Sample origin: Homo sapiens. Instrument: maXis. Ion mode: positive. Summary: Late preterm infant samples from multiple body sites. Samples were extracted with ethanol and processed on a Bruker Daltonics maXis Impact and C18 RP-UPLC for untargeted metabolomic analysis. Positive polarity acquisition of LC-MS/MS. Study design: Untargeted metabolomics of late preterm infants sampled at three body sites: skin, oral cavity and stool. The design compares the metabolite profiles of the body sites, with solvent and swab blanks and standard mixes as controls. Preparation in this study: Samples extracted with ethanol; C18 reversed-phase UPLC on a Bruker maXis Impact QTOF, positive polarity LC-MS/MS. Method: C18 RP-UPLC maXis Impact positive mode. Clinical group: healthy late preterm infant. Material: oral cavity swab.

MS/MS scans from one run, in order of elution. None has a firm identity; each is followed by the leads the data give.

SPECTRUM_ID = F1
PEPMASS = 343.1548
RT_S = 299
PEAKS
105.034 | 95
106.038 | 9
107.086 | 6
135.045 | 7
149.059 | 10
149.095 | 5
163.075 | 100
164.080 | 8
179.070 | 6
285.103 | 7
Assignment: [M+H]+ of C20H22O5; a weak lead is Di(propylene glycol) dibenzoate, CC(COCC(C)OC(=O)c1ccccc1)OC(=O)c1ccccc1 or something close to it. (p = 0.58).
Ranked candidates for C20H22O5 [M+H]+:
- Di(propylene glycol) dibenzoate, CC(COCC(C)OC(=O)c1ccccc1)OC(=O)c1ccccc1, p=0.38
- 2-(2-benzoyloxypropoxy)propyl benzoate, CC(COC(=O)c1ccccc1)OCC(C)OC(=O)c1ccccc1, p=0.23
- 3-(3-benzoyloxypropoxy)propyl benzoate, O=C(OCCCOCCCOC(=O)c1ccccc1)c1ccccc1, p=0.12
- 3-(2-benzoyloxypropoxy)propyl benzoate, CC(COCCCOC(=O)c1ccccc1)OC(=O)c1ccccc1, p=0.05
- not listed, p=0.22
Assigned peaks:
- 105.034 C7H5O+
- 107.086 C8H11+
- 135.045 C8H7O2+
- 149.059 C9H9O2+
- 149.095 C10H13O+
- 163.075 C10H11O2+
- 179.070 C10H11O3+

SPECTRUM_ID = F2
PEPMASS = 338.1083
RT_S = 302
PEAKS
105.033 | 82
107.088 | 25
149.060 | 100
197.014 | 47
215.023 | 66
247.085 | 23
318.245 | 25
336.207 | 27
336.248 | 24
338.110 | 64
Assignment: Best ion formula, uncertain: C18H18NaO5+. The selected precursor is its M+1 isotope peak.

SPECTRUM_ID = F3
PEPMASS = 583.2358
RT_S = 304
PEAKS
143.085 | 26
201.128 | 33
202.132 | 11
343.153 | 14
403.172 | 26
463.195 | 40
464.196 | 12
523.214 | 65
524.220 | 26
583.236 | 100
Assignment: Best ion formula, uncertain: C26H40NaO13+. (p = 0.58).
Assigned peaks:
- 343.153 C18H24NaO5+
- 403.172 C20H28NaO7+
- 523.214 C24H36NaO11+ loss of C2H4O2
- 583.236 C26H40NaO13+ (precursor)

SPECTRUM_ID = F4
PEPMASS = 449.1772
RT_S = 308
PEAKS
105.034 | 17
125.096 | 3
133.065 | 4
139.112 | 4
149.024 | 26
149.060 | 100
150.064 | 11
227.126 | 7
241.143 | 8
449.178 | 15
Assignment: Best ion formula, uncertain: C21H30NaO9+. A better scan would help confirm this. (p = 0.86).
Assigned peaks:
- 105.034 C7H5O+
- 149.024 C8H5O3+
- 449.178 C21H30NaO9+ (precursor)

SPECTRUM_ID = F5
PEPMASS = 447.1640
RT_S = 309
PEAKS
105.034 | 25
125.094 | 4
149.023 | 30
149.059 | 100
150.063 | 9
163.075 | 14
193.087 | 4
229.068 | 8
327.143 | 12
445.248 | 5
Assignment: Best ion formula, uncertain: C23H27O9+. Likely class: Benzene and substituted derivatives. (p = 0.90).
Ranked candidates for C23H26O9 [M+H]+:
- O=C(OCCOCCOCCOCCOC(=O)c1ccccc1C(=O)O)c1ccccc1 (in silico), p=0.13
- O=C(OCCOCCOC(=O)c1ccccc1C(=O)OCCOCCO)c1ccccc1 (in silico), p=0.06
- not listed, p=0.81
Assigned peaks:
- 105.034 C7H5O+
- 149.023 C8H5O3+
- 149.059 C9H9O2+
- 163.075 C10H11O2+
- 193.087 C11H13O3+
- 229.068 C17H9O+
- 327.143 C16H23O7+

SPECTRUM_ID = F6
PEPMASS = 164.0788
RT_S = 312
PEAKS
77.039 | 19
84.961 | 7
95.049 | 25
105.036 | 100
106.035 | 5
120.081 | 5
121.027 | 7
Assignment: Ion formula C10H11O2+; adduct and structure open. The selected precursor is its M+1 isotope peak. (p = 0.97)

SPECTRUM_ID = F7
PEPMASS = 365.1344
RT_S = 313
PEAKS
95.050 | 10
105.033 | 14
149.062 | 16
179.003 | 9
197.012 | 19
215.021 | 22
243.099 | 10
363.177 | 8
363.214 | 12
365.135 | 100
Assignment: Best ion formula, uncertain: C20H22NaO5+. A better scan would help confirm this.

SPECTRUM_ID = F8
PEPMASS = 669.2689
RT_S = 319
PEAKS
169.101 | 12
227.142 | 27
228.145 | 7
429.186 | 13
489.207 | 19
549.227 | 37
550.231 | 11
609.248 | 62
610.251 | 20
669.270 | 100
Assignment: Best ion formula, uncertain: C30H46NaO15+. A better scan would help confirm this. (p = 0.69).
Assigned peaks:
- 429.186 C22H30NaO7+
- 489.207 C24H34NaO9+
- 549.227 C26H38NaO11+
- 609.248 C28H42NaO13+ loss of C2H4O2
- 669.270 C30H46NaO15+ (precursor)

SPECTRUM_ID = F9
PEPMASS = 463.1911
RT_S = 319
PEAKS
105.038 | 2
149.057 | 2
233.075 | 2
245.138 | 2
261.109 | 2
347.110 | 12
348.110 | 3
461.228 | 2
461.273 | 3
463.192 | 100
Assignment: C22H32NaO9+; most likely C22H32O9 as [M+Na]+. No structure assigned. A better scan would help confirm this. (p = 0.83).
Assigned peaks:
- 149.057 C7H10NaO2+
- 261.109 C13H18NaO4+
- 347.110 C16H20NaO7+
- 463.192 C22H32NaO9+ (precursor)

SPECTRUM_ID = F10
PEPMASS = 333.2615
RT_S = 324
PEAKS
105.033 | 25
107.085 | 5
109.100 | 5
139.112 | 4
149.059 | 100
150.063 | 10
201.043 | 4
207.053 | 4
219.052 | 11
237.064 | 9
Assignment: Ion formula C18H37O5+; adduct and structure open. A better scan would help confirm this.

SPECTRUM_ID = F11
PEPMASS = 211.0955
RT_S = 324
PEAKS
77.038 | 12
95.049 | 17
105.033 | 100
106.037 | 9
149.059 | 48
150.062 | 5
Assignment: Likely 2-(2-Hydroxyethoxy)ethyl benzoate, O=C(OCCOCCO)c1ccccc1 (C11H14O4, [M+H]+). Likely class: Benzene and substituted derivatives. (p = 0.75).
Ranked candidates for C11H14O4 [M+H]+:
- 2-(2-Hydroxyethoxy)ethyl benzoate, O=C(OCCOCCO)c1ccccc1, p=0.75
- not listed, p=0.25
Assigned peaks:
- 77.038 C6H5+ phenyl
- 95.049 C6H7O+
- 105.033 C7H5O+ benzoyl
- 149.059 C9H9O2+ (piece *CCOC(=O)c1ccccc1)

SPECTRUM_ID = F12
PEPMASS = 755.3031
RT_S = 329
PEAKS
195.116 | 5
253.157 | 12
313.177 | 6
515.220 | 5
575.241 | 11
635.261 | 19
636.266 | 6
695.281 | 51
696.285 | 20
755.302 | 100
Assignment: Precursor loses C2H4O2 to 695.281, C6H12O6 to 575.241. Formula: undetermined. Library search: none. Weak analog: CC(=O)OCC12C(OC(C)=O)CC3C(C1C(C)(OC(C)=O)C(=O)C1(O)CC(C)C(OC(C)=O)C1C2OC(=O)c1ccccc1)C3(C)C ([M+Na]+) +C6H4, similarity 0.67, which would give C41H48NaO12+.

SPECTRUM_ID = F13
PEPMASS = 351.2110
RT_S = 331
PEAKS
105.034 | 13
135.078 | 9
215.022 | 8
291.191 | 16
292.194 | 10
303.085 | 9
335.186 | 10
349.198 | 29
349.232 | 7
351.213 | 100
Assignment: Best ion formula, uncertain: C18H32NaO5+. A better scan would help confirm this.

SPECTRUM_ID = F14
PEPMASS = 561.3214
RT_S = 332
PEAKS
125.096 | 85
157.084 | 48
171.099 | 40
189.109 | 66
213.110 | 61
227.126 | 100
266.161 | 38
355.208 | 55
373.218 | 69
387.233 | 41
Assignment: Best ion formula, uncertain: C28H49O11+. A better scan would help confirm this.

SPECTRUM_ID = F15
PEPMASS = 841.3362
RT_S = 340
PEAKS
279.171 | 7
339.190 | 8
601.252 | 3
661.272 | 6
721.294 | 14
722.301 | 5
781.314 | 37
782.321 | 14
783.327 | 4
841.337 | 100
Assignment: Precursor loses C2H4O2 to 781.314, C6H12O6 to 661.272. Formula: undetermined. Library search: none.

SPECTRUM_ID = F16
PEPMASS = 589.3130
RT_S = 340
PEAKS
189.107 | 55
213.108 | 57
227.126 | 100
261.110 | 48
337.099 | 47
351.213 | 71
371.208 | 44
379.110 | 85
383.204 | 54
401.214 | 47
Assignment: Formula: undetermined. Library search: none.

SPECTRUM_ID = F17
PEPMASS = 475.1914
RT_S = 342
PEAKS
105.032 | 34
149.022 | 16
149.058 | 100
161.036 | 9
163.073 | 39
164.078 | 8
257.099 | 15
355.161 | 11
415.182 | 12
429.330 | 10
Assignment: Best ion formula, uncertain: C25H31O9+. Another ion of the same compound would help confirm this. Some main peaks are unassigned, so the spectrum may be mixed.

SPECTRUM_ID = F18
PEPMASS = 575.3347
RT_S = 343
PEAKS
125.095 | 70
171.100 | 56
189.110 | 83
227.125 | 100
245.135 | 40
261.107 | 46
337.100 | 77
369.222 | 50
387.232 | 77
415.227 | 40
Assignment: Formula: undetermined. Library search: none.

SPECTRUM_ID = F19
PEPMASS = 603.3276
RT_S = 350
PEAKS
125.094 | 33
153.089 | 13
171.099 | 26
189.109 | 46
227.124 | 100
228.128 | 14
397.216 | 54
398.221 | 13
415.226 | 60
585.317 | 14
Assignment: Best ion formula, uncertain: C30H49O12+. The selected precursor is its M+2 isotope peak.

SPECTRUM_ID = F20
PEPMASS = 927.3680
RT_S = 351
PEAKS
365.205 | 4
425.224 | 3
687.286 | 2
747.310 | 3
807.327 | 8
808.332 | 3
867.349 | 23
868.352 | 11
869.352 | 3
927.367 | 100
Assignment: Precursor loses C2H4O2 to 867.349, C6H12O6 to 747.310. Formula: undetermined. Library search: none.

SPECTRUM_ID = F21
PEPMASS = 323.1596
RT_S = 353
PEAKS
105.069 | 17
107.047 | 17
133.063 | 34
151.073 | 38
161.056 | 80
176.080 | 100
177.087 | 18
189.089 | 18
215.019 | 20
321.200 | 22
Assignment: Ranked ion formulas (unconfirmed): C16H23N2O5+ 0.11. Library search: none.

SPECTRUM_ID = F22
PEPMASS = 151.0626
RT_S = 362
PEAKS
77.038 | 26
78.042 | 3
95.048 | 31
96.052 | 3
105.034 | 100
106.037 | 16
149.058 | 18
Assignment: C6H7N4O+; most likely C6H6N4O as [M+H]+. No structure assigned. A better scan would help confirm this. (p = 0.84)

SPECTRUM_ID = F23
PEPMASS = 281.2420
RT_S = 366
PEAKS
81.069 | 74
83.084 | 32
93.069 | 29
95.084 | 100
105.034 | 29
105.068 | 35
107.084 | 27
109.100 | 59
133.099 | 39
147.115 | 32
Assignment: Formula: undetermined. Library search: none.

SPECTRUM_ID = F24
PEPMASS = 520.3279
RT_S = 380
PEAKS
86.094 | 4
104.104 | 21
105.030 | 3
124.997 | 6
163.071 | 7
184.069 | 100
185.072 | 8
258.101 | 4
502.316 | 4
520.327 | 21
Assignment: Best ion formula, uncertain: C24H50NNaO7P+. The selected precursor is its M+2 isotope peak.

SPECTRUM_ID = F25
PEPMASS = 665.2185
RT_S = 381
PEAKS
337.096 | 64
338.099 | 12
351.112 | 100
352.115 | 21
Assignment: Ranked ion formulas (unconfirmed): C42H33O8+ 0.12. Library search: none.

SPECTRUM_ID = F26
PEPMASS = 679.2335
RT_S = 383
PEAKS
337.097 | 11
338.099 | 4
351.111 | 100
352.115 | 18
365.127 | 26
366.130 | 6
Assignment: Ranked ion formulas (unconfirmed): C43H35O8+ 0.12. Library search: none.

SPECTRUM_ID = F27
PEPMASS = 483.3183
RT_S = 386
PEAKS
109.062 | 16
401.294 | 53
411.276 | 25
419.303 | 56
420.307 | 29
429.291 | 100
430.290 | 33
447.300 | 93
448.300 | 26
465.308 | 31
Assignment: Precursor loses H2O to 465.308, 2 H2O to 447.300, 3 H2O to 429.291, CH2O2 + H2O to 419.303. Formula: undetermined. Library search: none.

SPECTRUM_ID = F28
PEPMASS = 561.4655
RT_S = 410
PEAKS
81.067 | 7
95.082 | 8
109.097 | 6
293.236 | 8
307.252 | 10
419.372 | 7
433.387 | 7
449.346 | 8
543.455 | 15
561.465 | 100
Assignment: Precursor loses H2O to 543.455. Formula: undetermined. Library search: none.

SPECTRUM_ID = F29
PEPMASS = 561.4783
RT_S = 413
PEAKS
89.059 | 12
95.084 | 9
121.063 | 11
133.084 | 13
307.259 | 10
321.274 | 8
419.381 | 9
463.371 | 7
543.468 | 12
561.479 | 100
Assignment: Precursor loses H2O to 543.468. By mass alone: 89.059 C4H9O2+. Formula: undetermined. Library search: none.

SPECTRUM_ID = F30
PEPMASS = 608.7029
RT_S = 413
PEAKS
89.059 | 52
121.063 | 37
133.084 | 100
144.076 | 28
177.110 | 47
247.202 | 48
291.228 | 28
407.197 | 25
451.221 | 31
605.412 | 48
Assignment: By mass alone: 144.076 C5H10N3O2+, 89.059 C4H9O2+. Formula: undetermined. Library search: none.

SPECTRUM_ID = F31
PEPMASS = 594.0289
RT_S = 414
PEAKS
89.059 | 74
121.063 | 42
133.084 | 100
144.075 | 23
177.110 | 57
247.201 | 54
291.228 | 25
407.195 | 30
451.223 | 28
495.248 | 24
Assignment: By mass alone: 89.059 C4H9O2+. Formula: undetermined. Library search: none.

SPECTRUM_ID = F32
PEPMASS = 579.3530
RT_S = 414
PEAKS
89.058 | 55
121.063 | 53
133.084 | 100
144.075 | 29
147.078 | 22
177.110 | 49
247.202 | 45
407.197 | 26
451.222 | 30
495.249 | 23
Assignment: By mass alone: 89.058 C4H9O2+. Formula: undetermined. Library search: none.

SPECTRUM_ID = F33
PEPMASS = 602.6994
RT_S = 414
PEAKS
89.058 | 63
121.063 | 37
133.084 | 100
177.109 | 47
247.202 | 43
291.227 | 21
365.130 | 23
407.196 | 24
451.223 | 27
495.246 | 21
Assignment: By mass alone: 89.058 C4H9O2+. Formula: undetermined. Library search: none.

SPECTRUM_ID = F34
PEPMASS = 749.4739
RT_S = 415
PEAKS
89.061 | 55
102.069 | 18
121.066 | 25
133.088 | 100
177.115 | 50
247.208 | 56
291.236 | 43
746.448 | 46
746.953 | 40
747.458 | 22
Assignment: By mass alone: 89.061 C4H9O2+. Formula: undetermined. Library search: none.
